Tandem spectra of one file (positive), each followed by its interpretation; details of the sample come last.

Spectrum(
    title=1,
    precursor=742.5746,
    msms=[(104.107, 112, "C5H14NO+"), (184.073, 999, "C5H15NO4P+"), (742.573, 189, "C42H81NO7P+ (precursor)")]
)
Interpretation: C42H81NO7P+; most likely C42H80NO7P as [M+H]+. No structure assigned. Class: Glycerophospholipids. This scan alone may not settle the call. RT = 16.6 min

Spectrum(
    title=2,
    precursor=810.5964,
    msms=[(104.107, 41, "C5H14NO+"), (184.073, 999, "C5H15NO4P+"), (810.597, 162, "C46H85NO8P+ (precursor)")]
)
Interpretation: Lipid PC 38:4 (C46H84NO8P, [M+H]+); chains and positions are not fixed. RT = 18.7 min

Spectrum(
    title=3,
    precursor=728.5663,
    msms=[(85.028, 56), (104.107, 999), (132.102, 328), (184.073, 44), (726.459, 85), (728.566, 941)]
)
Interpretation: Candidate ion formulas, none certain: C41H78NO9+, score 0.59. If right, neutral C41H77NO9, [M+H]+. Assuming C41H78NO9+: assigned ions: 132.102 C6H14NO2+, 104.107 C5H14NO+, 85.028 C4H5O2+. RT = 20.5 min

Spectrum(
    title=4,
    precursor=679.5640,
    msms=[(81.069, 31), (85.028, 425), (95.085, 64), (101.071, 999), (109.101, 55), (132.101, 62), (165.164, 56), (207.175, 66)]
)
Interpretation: Candidate ion formulas, none certain: C40H75N2O6+, score 0.08. Low-mass fragments fit 165.164 C12H21+, 109.101 C8H13+, 101.071 C4H9N2O+, 95.085 C7H11+, 85.028 C4H5O2+. RT = 23.6 min

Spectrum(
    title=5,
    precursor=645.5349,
    msms=[(67.054, 51, "C5H7+"), (81.069, 143, "C6H9+"), (95.085, 147, "C7H11+"), (109.101, 85, "C8H13+"), (121.101, 115, "C9H13+"), (138.091, 167, "C8H12NO+"), (184.074, 351, "C5H15NO4P+"), (262.253, 425, "C18H32N+"), (264.269, 939, "C18H34N+"), (280.264, 526, "C18H34NO+"), (500.484, 146, "C34H62NO+ loss of C2H12NO4P"), (502.499, 280, "C34H64NO+ loss of C2H10NO4P"), (518.492, 520, "C34H64NO2+ loss of C2H10NO3P"), (520.508, 999, "C34H66NO2+ loss of C2H8NO3P"), (627.523, 170, "C36H72N2O4P+ loss of H2O"), (645.533, 236, "C36H74N2O5P+ (precursor)")]
)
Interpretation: Tentatively CCCCCCCCCCCCCCCCC=CC(O)C(COP(N)(=O)O)NC(=O)CCCCCCCCCCCCCC or a related isomer (C36H73N2O5P, [M+H]+). RT = 23.9 min

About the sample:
Source: Orbicella faveolata
MS platform: impact II
Preparation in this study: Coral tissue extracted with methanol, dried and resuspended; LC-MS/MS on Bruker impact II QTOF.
Run details: time: Fall; material: coral tissue extract; setting: Sand; health: healthy (SCTLD absent)
Study: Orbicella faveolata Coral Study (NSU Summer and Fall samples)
